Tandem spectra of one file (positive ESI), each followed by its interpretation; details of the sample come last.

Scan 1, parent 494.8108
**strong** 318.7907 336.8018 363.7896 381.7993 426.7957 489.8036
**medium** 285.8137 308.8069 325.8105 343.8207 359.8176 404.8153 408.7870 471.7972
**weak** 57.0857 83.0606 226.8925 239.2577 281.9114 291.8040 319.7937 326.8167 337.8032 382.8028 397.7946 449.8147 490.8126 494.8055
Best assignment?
Likely inorganic or metal-containing ion. Confidence 0.80. RT = 11.0 min

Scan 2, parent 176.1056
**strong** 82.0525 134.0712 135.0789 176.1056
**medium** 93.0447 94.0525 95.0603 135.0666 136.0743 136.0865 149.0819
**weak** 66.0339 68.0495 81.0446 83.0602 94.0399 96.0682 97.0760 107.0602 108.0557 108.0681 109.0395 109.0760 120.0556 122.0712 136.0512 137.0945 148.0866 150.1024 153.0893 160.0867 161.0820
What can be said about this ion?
Small ions: 161.0820 C8H9N4+, 149.0819 C7H9N4+, 148.0866 C8H10N3+, 136.0865 C7H10N3+, 135.0666 C6H7N4+, 134.0712 C7H8N3+, 122.0712 C6H8N3+, 120.0556 C6H6N3+, 109.0760 C6H9N2+, 108.0557 C5H6N3+, 107.0602 C6H7N2+, 68.0495 C4H6N+, 66.0339 C4H4N+. RT = 11.0 min

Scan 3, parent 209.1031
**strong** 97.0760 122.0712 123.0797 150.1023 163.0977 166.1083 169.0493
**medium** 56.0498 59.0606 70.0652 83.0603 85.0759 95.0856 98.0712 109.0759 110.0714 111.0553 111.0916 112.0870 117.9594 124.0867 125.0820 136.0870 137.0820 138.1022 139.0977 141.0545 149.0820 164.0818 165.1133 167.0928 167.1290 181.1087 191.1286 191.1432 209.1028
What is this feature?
Likely formula C9H12N4O2 ([M+H]+, ion C9H13N4O2+). A better scan would help confirm this. Confidence 0.73. RT = 11.0 min.
Assigned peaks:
56.0498 C3H6N+
59.0606 C2H7N2+
70.0652 C4H8N+
83.0603 C4H7N2+
85.0759 C4H9N2+
95.0856 C7H11+
97.0760 C5H9N2+
98.0712 C4H8N3+
109.0759 C6H9N2+
110.0714 C5H8N3+ loss of C4H5NO2
111.0553 C5H7N2O+ loss of C4H6N2O
111.0916 C6H11N2+ loss of C3H2N2O2
112.0870 C5H10N3+ loss of C4H3NO2
122.0712 C6H8N3+ loss of C3H5NO2
124.0867 C6H10N3+ loss of C3H3NO2
125.0820 C5H9N4+ loss of C4H4O2
136.0870 C7H10N3+ loss of C2H3NO2
137.0820 C6H9N4+ loss of C3H4O2
138.1022 C7H12N3+ loss of C2HNO2
139.0977 C6H11N4+ loss of C3H2O2
149.0820 C7H9N4+ loss of C2H4O2
150.1023 C8H12N3+ loss of CHNO2
163.0977 C8H11N4+ loss of CH2O2
164.0818 C8H10N3O+ loss of CH3NO
165.1133 C8H13N4+ loss of CO2
167.0928 C7H11N4O+ loss of C2H2O
181.1087 C8H13N4O+ loss of CO
209.1028 precursor

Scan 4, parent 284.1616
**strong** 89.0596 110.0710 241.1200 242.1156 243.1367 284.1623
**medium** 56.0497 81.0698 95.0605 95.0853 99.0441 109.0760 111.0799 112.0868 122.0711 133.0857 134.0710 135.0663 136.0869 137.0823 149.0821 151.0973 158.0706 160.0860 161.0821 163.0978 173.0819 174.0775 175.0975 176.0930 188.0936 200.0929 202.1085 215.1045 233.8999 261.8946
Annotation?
Best ion formula, uncertain: C16H23NNaO2+. This ion alone may not settle the call. Confidence 0.52. RT = 11.0 min.
Assigned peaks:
56.0497 C3H6N+
81.0698 C6H9+
95.0853 C7H11+
99.0441 C5H7O2+
111.0799 C7H11O+
158.0706 C9H11NaO+•
173.0819 C9H12NNaO+•
215.1045 C12H16NaO2+ loss of C4H7N
241.1200 C14H18NaO2+ loss of C2H5N
242.1156 C13H17NNaO2+ loss of C3H6
284.1623 precursor

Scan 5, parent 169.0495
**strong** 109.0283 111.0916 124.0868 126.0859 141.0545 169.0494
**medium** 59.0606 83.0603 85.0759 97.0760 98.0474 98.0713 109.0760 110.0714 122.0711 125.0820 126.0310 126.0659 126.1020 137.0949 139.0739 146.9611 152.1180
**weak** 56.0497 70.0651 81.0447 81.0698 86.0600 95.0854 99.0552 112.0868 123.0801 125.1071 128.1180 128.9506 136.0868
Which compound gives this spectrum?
Likely formula C8H8O4 ([M+H]+, ion C8H9O4+). Some main peaks are unassigned, so the spectrum may be mixed. RT = 11.1 min

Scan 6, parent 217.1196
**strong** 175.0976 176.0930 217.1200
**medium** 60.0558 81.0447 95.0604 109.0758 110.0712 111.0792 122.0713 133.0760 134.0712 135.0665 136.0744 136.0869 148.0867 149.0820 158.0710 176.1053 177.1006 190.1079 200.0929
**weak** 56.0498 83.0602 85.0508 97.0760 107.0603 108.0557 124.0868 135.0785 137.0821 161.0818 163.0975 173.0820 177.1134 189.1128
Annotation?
Best ion formula, uncertain: C10H13N6+. Confidence 0.74. RT = 11.1 min.
Assigned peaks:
56.0498 C3H6N+
81.0447 C4H5N2+
83.0602 C4H7N2+
95.0604 C5H7N2+
97.0760 C5H9N2+
107.0603 C6H7N2+
108.0557 C5H6N3+
109.0758 C6H9N2+
110.0712 C5H8N3+
122.0713 C6H8N3+ loss of C4H5N3
124.0868 C6H10N3+ loss of C4H3N3
133.0760 C8H9N2+ loss of C2H4N4
134.0712 C7H8N3+ loss of C3H5N3
135.0665 C6H7N4+ loss of C4H6N2
136.0744 C6H8N4+•
136.0869 C7H10N3+ loss of C3H3N3
137.0821 C6H9N4+ loss of C4H4N2
148.0867 C8H10N3+ loss of C2H3N3
149.0820 C7H9N4+ loss of C3H4N2
158.0710 C9H8N3+ loss of CH5N3
161.0818 C8H9N4+ loss of C2H4N2
163.0975 C8H11N4+ loss of C2H2N2
173.0820 C9H9N4+ loss of CH4N2
175.0976 C9H11N4+ loss of CH2N2
176.0930 C8H10N5+ loss of C2H3N
176.1053 C9H12N4+•
177.1006 C8H11N5+•
190.1079 C9H12N5+ loss of HCN
200.0929 C10H10N5+ loss of NH3
217.1200 precursor

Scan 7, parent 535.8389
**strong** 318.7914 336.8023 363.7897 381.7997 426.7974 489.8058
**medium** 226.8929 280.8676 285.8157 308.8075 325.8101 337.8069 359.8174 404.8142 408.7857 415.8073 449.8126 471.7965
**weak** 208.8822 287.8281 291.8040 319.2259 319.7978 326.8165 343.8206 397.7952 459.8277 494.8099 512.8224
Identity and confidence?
Likely inorganic or metal-containing ion. Confidence 0.80. RT = 11.1 min

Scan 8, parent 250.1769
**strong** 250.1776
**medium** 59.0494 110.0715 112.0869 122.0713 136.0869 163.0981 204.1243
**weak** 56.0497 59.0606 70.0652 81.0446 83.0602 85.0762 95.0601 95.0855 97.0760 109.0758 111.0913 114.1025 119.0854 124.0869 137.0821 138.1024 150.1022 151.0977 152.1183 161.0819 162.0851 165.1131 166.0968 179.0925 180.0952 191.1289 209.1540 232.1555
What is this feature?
Best ion formula, uncertain: C13H25NNaO2+. This ion alone may not settle the call. RT = 11.1 min

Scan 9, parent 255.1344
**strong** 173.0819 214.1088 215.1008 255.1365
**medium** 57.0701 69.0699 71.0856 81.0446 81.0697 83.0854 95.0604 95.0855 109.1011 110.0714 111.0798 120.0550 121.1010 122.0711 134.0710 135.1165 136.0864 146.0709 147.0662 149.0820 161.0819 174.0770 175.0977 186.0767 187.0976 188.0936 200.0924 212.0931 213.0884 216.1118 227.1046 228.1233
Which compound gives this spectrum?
Precursor loses HCN to 228.1233, C3H6 to 213.0884. Small ions: 174.0770 C8H8N5+, 173.0819 C9H9N4+, 161.0819 C8H9N4+, 149.0820 C7H9N4+, 147.0662 C7H7N4+, 146.0709 C8H8N3+, 135.1165 C10H15+, 134.0710 C7H8N3+, 122.0711 C6H8N3+, 121.1010 C9H13+, 120.0550 C6H6N3+, 110.0714 C5H8N3+, 109.1011 C8H13+, 95.0855 C7H11+, 95.0604 C5H7N2+, 83.0854 C6H11+, 81.0697 C6H9+, 81.0446 C4H5N2+, 71.0856 C5H11+, 69.0699 C5H9+, 57.0701 C4H9+. RT = 11.1 min

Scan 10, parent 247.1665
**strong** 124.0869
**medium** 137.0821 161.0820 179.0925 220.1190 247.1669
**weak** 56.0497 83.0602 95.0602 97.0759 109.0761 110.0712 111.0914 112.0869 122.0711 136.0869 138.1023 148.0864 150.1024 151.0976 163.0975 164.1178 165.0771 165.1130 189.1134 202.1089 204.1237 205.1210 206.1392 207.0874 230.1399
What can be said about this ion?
Best ion formula, uncertain: C12H19N6+. This ion alone may not settle the call. Confidence 0.86. RT = 11.1 min.
Assigned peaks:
95.0602 C5H7N2+
110.0712 C5H8N3+
112.0869 C5H10N3+
124.0869 C6H10N3+
136.0869 C7H10N3+
137.0821 C6H9N4+
138.1023 C7H12N3+
148.0864 C8H10N3+ loss of C4H9N3
161.0820 C8H9N4+ loss of C4H10N2
163.0975 C8H11N4+ loss of C4H8N2
165.1130 C8H13N4+ loss of C4H6N2
189.1134 C10H13N4+ loss of C2H6N2
202.1089 C10H12N5+ loss of C2H7N
204.1237 C10H14N5+ loss of C2H5N
206.1392 C10H16N5+ loss of C2H3N
230.1399 C12H16N5+ loss of NH3
247.1669 precursor

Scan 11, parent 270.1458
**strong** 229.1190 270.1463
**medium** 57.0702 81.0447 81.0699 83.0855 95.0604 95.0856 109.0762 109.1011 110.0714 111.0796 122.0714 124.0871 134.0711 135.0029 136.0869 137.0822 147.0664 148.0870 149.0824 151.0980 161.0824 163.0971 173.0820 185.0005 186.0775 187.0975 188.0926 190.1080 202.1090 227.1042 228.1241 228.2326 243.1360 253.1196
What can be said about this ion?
Best ion formula, uncertain: C13H16N7+. Confidence 0.63. RT = 11.2 min.
Assigned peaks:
57.0702 C4H9+
81.0447 C4H5N2+
81.0699 C6H9+
83.0855 C6H11+
95.0604 C5H7N2+
95.0856 C7H11+
109.0762 C6H9N2+
109.1011 C8H13+
110.0714 C5H8N3+
122.0714 C6H8N3+
124.0871 C6H10N3+
134.0711 C7H8N3+
136.0869 C7H10N3+
137.0822 C6H9N4+
147.0664 C7H7N4+
148.0870 C8H10N3+
149.0824 C7H9N4+
151.0980 C7H11N4+
161.0824 C8H9N4+
163.0971 C8H11N4+
173.0820 C9H9N4+ loss of C4H7N3
186.0775 C9H8N5+ loss of C4H8N2
187.0975 C10H11N4+ loss of C3H5N3
188.0926 C9H10N5+ loss of C4H6N2
190.1080 C9H12N5+ loss of C4H4N2
202.1090 C10H12N5+ loss of C3H4N2
227.1042 C11H11N6+ loss of C2H5N
228.1241 C12H14N5+ loss of CH2N2
229.1190 C11H13N6+ loss of C2H3N
243.1360 C12H15N6+ loss of HCN
253.1196 C13H13N6+ loss of NH3
270.1463 precursor

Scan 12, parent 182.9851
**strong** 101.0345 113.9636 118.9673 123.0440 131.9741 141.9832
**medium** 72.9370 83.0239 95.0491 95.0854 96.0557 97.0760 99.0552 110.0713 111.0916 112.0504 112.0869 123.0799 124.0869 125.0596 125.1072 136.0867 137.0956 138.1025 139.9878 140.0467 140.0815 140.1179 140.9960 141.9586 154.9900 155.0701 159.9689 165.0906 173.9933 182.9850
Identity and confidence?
Precursor loses CO to 154.9900. RT = 11.2 min

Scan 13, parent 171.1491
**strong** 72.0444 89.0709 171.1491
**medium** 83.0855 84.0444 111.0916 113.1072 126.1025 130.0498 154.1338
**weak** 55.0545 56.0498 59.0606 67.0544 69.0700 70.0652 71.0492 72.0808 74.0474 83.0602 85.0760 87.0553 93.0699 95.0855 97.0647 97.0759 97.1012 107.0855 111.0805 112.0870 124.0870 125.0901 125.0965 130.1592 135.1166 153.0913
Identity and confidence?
Likely formula C9H18N2O ([M+H]+, ion C9H19N2O+). Confidence 0.88. RT = 11.2 min.
Candidates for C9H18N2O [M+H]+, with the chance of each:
24% 3-Cyclohexyl-1,1-dimethylurea, CN(C)C(=O)NC1CCCCC1
76% none of these
Assigned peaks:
55.0545 C4H7+
56.0498 C3H6N+
59.0606 C2H7N2+
69.0700 C5H9+
71.0492 C4H7O+
72.0444 C3H6NO+ loss of C6H13N
72.0808 C4H10N+ loss of C5H9NO
83.0602 C4H7N2+ loss of C5H12O
83.0855 C6H11+ loss of C3H8N2O
84.0444 C4H6NO+ loss of C5H13N
85.0760 C4H9N2+ loss of C5H10O
87.0553 C3H7N2O+ loss of C6H12
89.0709 C3H9N2O+ loss of C6H10
93.0699 C7H9+ loss of C2H10N2O
95.0855 C7H11+ loss of C2H8N2O
97.0647 C6H9O+ loss of C3H10N2
97.0759 C5H9N2+ loss of C4H10O
97.1012 C7H13+ loss of C2H6N2O
107.0855 C8H11+ loss of CH8N2O
111.0805 C7H11O+ loss of C2H8N2
111.0916 C6H11N2+ loss of C3H8O
113.1072 C6H13N2+ loss of C3H6O
171.1491 precursor

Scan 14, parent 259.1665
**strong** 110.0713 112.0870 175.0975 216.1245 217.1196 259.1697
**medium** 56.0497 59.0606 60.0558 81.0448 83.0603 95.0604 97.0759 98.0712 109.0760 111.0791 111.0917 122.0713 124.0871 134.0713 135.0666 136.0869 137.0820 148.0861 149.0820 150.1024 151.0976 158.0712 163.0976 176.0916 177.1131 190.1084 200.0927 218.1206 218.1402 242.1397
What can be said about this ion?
Precursor loses NH3 to 242.1397, C3H6 to 217.1196, C3H9N to 200.0927. Small ions: 163.0976 C8H11N4+, 158.0712 C9H8N3+, 151.0976 C7H11N4+, 150.1024 C8H12N3+, 149.0820 C7H9N4+, 137.0820 C6H9N4+, 136.0869 C7H10N3+, 135.0666 C6H7N4+, 134.0713 C7H8N3+, 124.0871 C6H10N3+, 122.0713 C6H8N3+, 112.0870 C5H10N3+, 111.0917 C6H11N2+, 110.0713 C5H8N3+, 109.0760 C6H9N2+, 98.0712 C4H8N3+, 97.0759 C5H9N2+, 95.0604 C5H7N2+, 83.0603 C4H7N2+, 81.0448 C4H5N2+, 59.0606 C2H7N2+, 56.0497 C3H6N+. Formula candidates: C13H19N6+, score 0.30. RT = 11.2 min

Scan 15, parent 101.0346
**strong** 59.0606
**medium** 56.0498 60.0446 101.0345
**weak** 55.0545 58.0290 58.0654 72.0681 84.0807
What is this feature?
Likely formula C3H4N2O2 ([M+H]+, ion C3H5N2O2+). Some main peaks are unassigned, so the spectrum may be mixed. RT = 11.2 min

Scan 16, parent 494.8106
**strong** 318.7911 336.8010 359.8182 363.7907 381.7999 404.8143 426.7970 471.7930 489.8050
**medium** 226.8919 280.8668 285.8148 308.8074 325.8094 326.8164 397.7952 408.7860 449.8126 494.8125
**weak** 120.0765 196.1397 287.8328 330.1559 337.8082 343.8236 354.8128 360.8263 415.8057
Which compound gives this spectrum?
Likely inorganic or metal-containing ion. Confidence 0.80. RT = 11.2 min

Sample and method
Source given for the study: built environment
Acquired on: Q Exactive
Preparation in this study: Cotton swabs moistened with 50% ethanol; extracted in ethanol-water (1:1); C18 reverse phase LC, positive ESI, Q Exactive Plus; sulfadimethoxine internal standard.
Sample metadata: surface location: stair_handrail; setting: research building; method: C18 positive ESI Q Exactive Plus; extract: 50% ethanol; material: wood surface swab
Title: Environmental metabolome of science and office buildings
